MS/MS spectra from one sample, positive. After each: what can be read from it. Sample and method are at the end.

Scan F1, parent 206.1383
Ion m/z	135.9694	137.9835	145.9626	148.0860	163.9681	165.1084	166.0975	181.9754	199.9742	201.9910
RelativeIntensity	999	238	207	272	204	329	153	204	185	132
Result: Ion formula probably C10H16N5+. A better scan would help confirm this. Some main peaks are unassigned, so the spectrum may be mixed. Observed at 10.0 min.

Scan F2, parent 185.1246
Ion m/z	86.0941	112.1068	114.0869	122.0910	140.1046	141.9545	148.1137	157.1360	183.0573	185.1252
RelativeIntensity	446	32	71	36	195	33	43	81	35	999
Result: Formula: undetermined. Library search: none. Observed at 1.7 min.

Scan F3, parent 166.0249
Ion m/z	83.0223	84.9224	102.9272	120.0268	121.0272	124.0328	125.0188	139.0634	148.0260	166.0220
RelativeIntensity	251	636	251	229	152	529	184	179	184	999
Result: Low-mass fragments fit 83.0223 C3H3N2O+. Formula: undetermined. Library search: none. Observed at 3.7 min.

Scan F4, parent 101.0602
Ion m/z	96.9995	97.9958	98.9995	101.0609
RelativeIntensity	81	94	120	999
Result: Ion formula probably C5H9O2+. Observed at 8.4 min.

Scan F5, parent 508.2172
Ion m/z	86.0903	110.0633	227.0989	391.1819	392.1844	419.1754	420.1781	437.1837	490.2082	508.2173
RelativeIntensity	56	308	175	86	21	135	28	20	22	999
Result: Formula: undetermined. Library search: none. Observed at 1.8 min.

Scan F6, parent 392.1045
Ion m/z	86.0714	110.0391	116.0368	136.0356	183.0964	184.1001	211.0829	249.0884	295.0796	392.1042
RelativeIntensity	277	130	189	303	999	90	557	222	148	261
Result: Formula candidates: C19H17F3N3OS+ 0.09. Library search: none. Observed at 2.2 min.

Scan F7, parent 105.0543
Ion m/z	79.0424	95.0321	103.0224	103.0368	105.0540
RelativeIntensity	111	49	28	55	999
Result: Ion C4H9O3+, likely [M+H]+ of C4H8O3; structure open. Observed at 7.7 min.

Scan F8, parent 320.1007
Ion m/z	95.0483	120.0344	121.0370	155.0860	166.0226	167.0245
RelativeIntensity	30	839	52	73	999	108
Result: Low-mass fragments fit 166.0226 C6H4N3O3+. Formula candidates: C14H18N5S2+ 0.11. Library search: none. Observed at 4.6 min.

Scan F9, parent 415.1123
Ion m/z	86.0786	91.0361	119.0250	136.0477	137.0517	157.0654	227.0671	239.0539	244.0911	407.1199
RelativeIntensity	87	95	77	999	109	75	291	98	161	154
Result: Formula: undetermined. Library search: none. Observed at 2.1 min.

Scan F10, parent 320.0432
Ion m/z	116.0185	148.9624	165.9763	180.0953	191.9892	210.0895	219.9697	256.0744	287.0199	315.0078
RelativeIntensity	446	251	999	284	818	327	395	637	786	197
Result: Formula: undetermined. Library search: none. Observed at 3.3 min.

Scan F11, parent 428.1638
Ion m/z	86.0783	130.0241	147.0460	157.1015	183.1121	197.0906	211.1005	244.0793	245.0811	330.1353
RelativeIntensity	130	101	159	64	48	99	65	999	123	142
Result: Low-mass fragments fit 157.1015 C12H13+. Formula candidates: C22H26N3O4S+ 0.46. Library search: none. Observed at 2.1 min.

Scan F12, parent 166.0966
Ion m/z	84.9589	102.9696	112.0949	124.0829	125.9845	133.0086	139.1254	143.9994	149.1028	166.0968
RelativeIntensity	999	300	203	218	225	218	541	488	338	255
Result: Ion formula probably C8H12N3O+. A better scan would help confirm this. Observed at 11.2 min.

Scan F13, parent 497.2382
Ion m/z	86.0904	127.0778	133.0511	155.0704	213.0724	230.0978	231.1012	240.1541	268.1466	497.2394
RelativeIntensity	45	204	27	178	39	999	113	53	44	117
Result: Ion formula probably C24H34N4NaO6+. Another ion of the same compound would help confirm this. Estimated probability 0.68. Observed at 1.8 min.
Peak assignments: m/z 155.0704 C8H11O3+; m/z 268.1466 C16H18N3O+; m/z 497.2394 C24H34N4NaO6+ (precursor)

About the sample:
Organism listed for the study: Escherichia coli
Acquired on: maXis 4G
Preparation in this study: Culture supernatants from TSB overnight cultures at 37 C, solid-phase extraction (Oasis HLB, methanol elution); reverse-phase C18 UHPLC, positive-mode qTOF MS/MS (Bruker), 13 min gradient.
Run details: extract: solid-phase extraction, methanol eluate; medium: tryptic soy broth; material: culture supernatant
Data set: AMG Bloom Attack
Tags: bacteria, cultures, bloom
